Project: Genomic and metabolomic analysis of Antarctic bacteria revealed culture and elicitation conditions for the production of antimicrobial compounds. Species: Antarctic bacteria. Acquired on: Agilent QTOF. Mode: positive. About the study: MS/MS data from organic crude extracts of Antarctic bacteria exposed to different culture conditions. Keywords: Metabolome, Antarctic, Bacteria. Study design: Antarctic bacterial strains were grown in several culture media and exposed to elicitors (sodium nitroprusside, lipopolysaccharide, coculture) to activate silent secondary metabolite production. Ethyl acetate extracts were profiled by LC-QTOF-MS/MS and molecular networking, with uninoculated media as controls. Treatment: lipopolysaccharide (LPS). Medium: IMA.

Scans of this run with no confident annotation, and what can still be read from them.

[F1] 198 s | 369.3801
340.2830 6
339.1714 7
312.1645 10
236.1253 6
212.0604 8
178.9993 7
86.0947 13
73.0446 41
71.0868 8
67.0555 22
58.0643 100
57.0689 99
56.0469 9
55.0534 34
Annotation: Tentatively Stearamidopropyl dimethylamine, CCCCCCCCCCCCCCCCCC(=O)NCCCN(C)C or a related isomer (C23H48N2O, [M+H]+). Likely class: Fatty Acyls. (p = 0.64).
Possible structures for C23H48N2O [M+H]+ (probability): Stearamidopropyl dimethylamine, CCCCCCCCCCCCCCCCCC(=O)NCCCN(C)C (64%) | N-[3-(dimethylamino)propyl]-16-methylheptadecanamide, CC(C)CCCCCCCCCCCCCCC(=O)NCCCN(C)C (5%) | something else (31%)
Assigned peaks: 55.0534 = C4H7+ | 57.0689 = C4H9+ | 58.0643 = C3H8N+ | 67.0555 = C5H7+ | 71.0868 = C5H11+ | 86.0947 = C5H12N+

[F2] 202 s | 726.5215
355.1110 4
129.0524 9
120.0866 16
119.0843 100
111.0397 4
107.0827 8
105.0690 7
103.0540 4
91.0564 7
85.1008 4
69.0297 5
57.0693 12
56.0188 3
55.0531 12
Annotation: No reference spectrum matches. No formula scored well. Small ions: 57.0693 C4H9+, 55.0531 C4H7+.

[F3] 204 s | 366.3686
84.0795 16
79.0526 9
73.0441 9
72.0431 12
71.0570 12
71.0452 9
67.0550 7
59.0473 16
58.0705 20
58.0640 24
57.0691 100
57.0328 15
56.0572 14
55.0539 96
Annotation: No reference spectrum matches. Formula candidates: C24H48NO+ 0.45. Small ions: 84.0795 C5H10N+, 72.0431 C3H6NO+, 67.0550 C5H7+, 58.0640 C3H8N+, 57.0691 C4H9+, 57.0328 C3H5O+, 55.0539 C4H7+. Commonly read as 84.0795 (lysine or pipecolate immonium), though other structures fit.

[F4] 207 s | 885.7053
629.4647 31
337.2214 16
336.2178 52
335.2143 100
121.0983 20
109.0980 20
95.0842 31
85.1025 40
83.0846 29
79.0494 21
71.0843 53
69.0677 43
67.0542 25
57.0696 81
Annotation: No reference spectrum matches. No formula scored well. Small ions: 85.1025 C6H13+, 83.0846 C6H11+, 71.0843 C5H11+, 67.0542 C5H7+, 57.0696 C4H9+.

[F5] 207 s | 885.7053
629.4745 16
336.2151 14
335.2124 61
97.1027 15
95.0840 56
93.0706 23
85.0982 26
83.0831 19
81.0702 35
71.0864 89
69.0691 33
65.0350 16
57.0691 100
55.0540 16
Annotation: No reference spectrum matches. No formula scored well. Small ions: 93.0706 C7H9+, 81.0702 C6H9+, 71.0864 C5H11+, 69.0691 C5H9+, 57.0691 C4H9+, 55.0540 C4H7+.

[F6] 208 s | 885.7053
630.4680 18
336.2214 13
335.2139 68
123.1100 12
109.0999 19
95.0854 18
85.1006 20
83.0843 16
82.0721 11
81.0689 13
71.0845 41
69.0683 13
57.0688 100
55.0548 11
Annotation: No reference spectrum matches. No formula scored well. Small ions: 95.0854 C7H11+, 85.1006 C6H13+, 83.0843 C6H11+, 71.0845 C5H11+, 69.0683 C5H9+, 57.0688 C4H9+, 55.0548 C4H7+.

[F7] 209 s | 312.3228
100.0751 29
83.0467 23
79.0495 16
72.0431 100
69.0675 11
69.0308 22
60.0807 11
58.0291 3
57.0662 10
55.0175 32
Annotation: Ion C20H42NO+, likely [M+H]+ of C20H41NO; structure open. Likely class: Fatty Acyls. (p = 0.89).
Assigned peaks: 55.0175 = C3H3O+ | 60.0807 = C3H10N+ | 72.0431 = C3H6NO+ | 100.0751 = C5H10NO+

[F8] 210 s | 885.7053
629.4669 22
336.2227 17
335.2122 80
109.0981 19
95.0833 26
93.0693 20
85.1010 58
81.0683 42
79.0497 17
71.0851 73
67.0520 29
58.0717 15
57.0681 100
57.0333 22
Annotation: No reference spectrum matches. No formula scored well. Small ions: 85.1010 C6H13+, 71.0851 C5H11+, 57.0681 C4H9+, 57.0333 C3H5O+.
